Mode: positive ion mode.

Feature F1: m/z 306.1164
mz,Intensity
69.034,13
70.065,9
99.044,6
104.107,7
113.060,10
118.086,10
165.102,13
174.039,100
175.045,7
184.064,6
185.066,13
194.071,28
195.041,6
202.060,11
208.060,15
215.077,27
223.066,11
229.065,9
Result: By mass alone: 118.086 C5H12NO2+, 113.060 C6H9O2+, 104.107 C5H14NO+, 99.044 C5H7O2+, 70.065 C4H8N+, 69.034 C4H5O+. No confident formula. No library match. Observed at 19 s.

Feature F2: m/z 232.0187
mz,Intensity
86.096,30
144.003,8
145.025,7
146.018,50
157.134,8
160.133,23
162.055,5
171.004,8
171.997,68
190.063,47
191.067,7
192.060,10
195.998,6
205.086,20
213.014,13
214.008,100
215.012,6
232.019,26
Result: Neutral losses: H2O to 214.008, C2H4O2 to 171.997, C3H2O3 to 146.018. No confident formula. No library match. Observed at 178 s.

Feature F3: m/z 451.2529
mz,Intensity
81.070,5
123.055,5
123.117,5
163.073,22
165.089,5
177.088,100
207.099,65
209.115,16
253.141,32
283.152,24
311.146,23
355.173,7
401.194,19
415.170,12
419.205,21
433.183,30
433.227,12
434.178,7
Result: By mass alone: 123.117 C9H15+, 123.055 C6H7N2O+, 81.070 C6H9+. No confident formula. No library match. Observed at 220 s.

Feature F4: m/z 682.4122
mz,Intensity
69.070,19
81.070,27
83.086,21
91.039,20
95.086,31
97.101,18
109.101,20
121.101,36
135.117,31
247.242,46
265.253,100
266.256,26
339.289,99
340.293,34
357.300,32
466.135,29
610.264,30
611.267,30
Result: By mass alone: 135.117 C10H15+, 109.101 C8H13+, 97.101 C7H13+, 95.086 C7H11+, 91.039 C3H7O3+, 83.086 C6H11+, 81.070 C6H9+, 69.070 C5H9+. No confident formula. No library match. Observed at 385 s.

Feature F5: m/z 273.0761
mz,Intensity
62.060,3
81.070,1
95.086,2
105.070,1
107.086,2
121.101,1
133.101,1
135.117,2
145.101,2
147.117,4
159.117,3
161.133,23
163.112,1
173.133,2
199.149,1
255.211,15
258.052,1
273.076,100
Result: Best ion formula, uncertain: C15H13O5+. This spectrum alone may not be enough to confirm it. Observed at 410 s.

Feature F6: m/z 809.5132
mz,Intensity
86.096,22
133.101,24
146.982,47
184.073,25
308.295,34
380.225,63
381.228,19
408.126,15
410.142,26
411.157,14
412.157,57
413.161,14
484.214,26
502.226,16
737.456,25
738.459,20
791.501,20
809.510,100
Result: Neutral losses: H2O to 791.501. By mass alone: 133.101 C10H13+, 86.096 C5H12N+. No confident formula. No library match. Observed at 460 s.

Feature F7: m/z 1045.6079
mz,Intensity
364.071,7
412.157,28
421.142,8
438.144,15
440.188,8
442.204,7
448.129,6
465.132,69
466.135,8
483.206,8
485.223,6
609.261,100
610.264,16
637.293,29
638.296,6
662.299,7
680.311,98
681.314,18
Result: Best ion formula, uncertain: C68H82N2NaO6+. This ion alone may not settle the call. (p = 0.79). Observed at 469 s.
Annotated peaks: 680.311 = C43H45NaO6+•; 637.293 = C41H42NaO5+; 609.261 = C39H38NaO5+; 465.132 = C27H22NaO6+; 438.144 = C26H23NaO5+•; 421.142 = C26H22NaO4+; 412.157 = C29H20N2O+•

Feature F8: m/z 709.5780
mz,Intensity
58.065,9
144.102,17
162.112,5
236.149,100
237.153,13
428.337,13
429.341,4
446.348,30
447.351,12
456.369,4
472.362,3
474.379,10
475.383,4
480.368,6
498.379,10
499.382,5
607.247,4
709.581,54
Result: By mass alone: 144.102 C7H14NO2+, 58.065 C3H8N+. No confident formula. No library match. Observed at 557 s.

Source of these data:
Species: Alternaria
MS platform: Q Exactive
Sample: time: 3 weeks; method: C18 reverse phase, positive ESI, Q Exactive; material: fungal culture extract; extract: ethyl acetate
Project: Chemical and Genetic Fungal Diversity
Repository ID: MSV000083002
